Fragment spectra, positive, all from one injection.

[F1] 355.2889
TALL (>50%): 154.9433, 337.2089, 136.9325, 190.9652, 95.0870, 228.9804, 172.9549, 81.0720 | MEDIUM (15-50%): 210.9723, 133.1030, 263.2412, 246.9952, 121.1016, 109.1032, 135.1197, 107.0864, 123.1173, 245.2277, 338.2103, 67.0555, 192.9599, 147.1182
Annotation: Ion formula C21H39O4+; adduct and structure open. A better scan would help confirm this. Much of the strong signal is not assigned to this ion. tR 382 s.

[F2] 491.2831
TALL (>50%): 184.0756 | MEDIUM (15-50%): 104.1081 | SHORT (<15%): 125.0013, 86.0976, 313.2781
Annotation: By mass alone: 104.1081 C5H14NO+, 86.0976 C5H12N+. Often a marker: 104.1081 (choline); isomers are possible. No confident formula. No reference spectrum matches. tR 396 s.

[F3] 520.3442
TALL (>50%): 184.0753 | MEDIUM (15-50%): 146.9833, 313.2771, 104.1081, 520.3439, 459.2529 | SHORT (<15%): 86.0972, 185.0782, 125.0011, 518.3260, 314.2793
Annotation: Tentatively the lipid LPC 18:2 (C26H50NO7P, [M+H]+). (p = 0.54). tR 391 s.
Assigned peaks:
- 520.3439 = C26H51NO7P+ precursor
- 313.2771 = C19H37O3+
- 146.9833 = C4H4O4P+
- 125.0011 = C2H6O4P+
- 104.1081 = C5H14NO+
- 86.0972 = C5H12N+

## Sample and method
Source given for the study: food metagenome
Instrument: maXis
Preparation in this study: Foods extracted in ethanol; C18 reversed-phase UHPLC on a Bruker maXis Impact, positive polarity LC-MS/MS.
Extract: ethanol
Material: food
Method: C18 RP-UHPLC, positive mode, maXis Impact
Dose: 1x dilution
Data set: FOOD Project - Plate 1
Repository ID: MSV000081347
